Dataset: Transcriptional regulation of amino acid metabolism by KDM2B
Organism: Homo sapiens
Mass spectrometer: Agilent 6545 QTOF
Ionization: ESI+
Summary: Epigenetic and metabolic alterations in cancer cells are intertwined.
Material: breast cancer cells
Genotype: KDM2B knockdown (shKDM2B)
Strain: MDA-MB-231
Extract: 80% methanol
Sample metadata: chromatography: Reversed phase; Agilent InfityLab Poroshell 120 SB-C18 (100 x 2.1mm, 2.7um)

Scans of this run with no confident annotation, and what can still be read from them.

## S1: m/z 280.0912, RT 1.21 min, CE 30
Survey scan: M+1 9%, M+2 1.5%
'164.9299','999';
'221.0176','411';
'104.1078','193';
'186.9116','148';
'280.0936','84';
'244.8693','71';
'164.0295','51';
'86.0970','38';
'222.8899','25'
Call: Composition C8H20NNaO6P+; not identified further. Some main peaks are unassigned, so the spectrum may be mixed.

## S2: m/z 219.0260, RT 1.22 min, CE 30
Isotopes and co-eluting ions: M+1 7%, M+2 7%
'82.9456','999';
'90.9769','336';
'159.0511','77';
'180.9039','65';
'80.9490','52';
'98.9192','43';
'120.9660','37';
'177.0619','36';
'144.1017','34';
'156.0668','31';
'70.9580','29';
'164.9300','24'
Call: Likely inorganic or metal-containing ion. A better scan would help confirm this.

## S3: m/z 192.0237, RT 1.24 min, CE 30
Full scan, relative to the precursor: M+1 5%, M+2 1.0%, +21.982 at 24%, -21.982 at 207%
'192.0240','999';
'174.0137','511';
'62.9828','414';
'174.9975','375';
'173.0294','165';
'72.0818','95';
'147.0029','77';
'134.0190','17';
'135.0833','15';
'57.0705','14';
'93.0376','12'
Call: Precursor loses NH3 to 174.9975, H2O to 174.0137, CH3NO to 147.0029, C5H7NO3 to 62.9828. No confident formula. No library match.

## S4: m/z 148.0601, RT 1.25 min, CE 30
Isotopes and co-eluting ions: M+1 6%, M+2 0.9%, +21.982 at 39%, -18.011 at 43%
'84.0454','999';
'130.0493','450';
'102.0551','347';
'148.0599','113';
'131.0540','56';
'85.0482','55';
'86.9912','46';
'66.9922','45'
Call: Likely glutamic acid, NC(CCC(=O)O)C(=O)O (C5H9NO4, [M+H]+). Class: Carboxylic acids and derivatives.
Possible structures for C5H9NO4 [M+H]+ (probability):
  glutamic acid, NC(CCC(=O)O)C(=O)O 80%
  none of these 20%
Peak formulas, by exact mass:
  m/z 148.0599 C5H10NO4+ precursor
  m/z 102.0551 C4H8NO2+ (CH2O2 lost)
  m/z 84.0454 C4H6NO+ (CH2O2 + H2O lost)

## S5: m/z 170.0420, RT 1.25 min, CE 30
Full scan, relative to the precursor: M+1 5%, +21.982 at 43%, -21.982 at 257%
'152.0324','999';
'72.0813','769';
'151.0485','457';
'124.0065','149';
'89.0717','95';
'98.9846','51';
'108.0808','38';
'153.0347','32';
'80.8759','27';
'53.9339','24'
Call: Likely glutamic acid, NC(CCC(=O)O)C(=O)O (C5H9NO4, [M+Na]+).

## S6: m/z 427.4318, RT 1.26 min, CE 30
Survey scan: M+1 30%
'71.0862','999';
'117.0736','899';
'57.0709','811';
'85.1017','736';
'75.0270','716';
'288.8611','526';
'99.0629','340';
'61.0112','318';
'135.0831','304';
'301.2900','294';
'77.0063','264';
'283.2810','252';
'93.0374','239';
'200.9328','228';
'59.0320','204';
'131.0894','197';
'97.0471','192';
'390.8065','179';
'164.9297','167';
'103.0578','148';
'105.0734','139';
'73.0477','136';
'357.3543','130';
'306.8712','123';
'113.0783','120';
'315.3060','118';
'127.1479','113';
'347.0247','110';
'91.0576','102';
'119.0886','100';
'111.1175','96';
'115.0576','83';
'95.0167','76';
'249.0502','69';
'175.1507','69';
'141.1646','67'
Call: By mass alone: 141.1646 C10H21+, 111.1175 C8H15+, 85.1017 C6H13+, 71.0862 C5H11+. No confident formula. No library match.

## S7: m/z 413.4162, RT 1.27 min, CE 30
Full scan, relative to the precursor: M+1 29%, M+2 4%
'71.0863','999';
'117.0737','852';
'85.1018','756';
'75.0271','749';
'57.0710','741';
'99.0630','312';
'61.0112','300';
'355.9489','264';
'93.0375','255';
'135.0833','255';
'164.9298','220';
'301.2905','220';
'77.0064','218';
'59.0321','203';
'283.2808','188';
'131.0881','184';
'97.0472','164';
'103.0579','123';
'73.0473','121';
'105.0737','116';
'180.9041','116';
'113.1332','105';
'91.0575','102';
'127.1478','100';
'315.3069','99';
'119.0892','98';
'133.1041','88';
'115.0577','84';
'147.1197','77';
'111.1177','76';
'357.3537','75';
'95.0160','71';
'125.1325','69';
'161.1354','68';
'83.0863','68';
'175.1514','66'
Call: By mass alone: 125.1325 C9H17+, 113.1332 C8H17+, 111.1177 C8H15+, 85.1018 C6H13+, 83.0863 C6H11+, 71.0863 C5H11+. Formula candidates: C27H57S+ 0.11. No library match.

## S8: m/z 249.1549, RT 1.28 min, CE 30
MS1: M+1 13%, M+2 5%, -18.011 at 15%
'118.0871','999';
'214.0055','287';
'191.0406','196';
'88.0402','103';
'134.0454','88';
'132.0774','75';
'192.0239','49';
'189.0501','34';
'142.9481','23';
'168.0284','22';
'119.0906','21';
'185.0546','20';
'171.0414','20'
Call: By mass alone: 118.0871 C5H12NO2+, 88.0402 C3H6NO2+. Formula candidates: C9H21N4O4+ 0.29. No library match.

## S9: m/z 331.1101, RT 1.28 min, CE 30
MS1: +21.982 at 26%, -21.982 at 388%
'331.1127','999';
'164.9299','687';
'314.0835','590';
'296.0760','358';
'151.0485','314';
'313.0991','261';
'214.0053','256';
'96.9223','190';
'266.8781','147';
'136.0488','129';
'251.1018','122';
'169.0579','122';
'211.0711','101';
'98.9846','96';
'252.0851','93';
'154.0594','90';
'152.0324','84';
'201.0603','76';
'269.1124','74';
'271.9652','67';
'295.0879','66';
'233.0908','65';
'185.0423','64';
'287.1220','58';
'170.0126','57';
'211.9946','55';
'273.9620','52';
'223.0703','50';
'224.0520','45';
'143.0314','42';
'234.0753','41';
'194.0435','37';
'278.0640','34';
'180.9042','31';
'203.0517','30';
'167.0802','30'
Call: Composition C11H20N2NaO8+; not identified further. This ion alone may not settle the call.

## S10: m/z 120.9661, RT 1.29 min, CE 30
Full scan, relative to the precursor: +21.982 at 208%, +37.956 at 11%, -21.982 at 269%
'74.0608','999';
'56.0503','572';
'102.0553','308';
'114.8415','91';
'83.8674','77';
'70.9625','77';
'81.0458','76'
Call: No confident formula. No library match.

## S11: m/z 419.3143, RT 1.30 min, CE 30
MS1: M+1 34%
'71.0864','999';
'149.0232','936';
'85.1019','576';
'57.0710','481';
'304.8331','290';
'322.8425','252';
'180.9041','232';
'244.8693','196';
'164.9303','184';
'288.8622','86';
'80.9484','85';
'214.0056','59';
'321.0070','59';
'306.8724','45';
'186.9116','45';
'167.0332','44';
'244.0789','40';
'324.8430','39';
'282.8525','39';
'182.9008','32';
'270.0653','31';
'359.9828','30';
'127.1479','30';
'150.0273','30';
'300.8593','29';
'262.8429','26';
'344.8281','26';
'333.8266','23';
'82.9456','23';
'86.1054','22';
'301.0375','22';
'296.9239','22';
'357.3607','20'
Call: C26H43O4+; most likely C26H42O4 as [M+H]+. No structure assigned. Class: Benzene and substituted derivatives. A better scan would help confirm this.
Possible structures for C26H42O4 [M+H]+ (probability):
  Maxacalcitol, C=C1C(=CC=C2CCCC3(C)C2CCC3C(C)OCCC(C)(C)O)CC(O)CC1O 21%
  Diisononyl phthalate, CC(C)CCCCCCOC(=O)c1ccccc1C(=O)OCCCCCCC(C)C 8%
  bis(4,5-dimethylheptyl) benzene-1,2-dicarboxylate, CCC(C)C(C)CCCOC(=O)c1ccccc1C(=O)OCCCC(C)C(C)CC 5%
  Octyl decyl phthalate, CCCCCCCCCCOC(=O)c1ccccc1C(=O)OCCCCCCCC 4%
  Bis(3,5,5-trimethylhexyl) phthalate, CC(CCOC(=O)c1ccccc1C(=O)OCCC(C)CC(C)(C)C)CC(C)(C)C 3%
  none of these 59%
Peak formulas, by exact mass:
  m/z 149.0232 C8H5O3+
  m/z 85.1019 C6H13+
  m/z 71.0864 C5H11+
  m/z 57.0710 C4H9+

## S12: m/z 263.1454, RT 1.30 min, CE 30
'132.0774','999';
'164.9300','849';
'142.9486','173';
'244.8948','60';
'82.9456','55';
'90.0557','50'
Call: Composition C8H19N6O4+; not identified further. Some main peaks are unassigned, so the spectrum may be mixed. The spectrum may be mixed.

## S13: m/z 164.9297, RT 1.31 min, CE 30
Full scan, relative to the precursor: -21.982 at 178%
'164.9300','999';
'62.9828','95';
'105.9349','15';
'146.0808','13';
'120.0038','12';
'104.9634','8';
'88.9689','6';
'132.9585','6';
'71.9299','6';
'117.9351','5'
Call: Likely inorganic or metal-containing ion.

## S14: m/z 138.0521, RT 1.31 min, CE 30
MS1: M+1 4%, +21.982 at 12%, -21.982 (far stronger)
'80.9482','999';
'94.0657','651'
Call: Composition C5H9NNaO2+; not identified further. This ion alone may not settle the call.

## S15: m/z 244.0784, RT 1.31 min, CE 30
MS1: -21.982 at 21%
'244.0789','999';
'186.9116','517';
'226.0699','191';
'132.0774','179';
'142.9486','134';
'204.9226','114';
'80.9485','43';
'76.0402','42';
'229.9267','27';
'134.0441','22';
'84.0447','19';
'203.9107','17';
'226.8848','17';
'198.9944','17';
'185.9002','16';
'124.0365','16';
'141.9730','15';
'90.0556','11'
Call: C8H15NNaO6+; most likely C8H15NO6 as [M+Na]+. No structure assigned.

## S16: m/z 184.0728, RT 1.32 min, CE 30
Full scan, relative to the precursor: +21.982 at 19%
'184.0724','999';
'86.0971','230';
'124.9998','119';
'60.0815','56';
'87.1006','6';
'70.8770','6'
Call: Precursor loses C3H9N to 124.9998, H3PO4 to 86.0971. Formula candidates: C5H15NO4P+ 0.74. If C5H15NO4P+: assigned ions: 124.9998 C2H6O4P+, 86.0971 C5H12N+, 60.0815 C3H10N+. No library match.
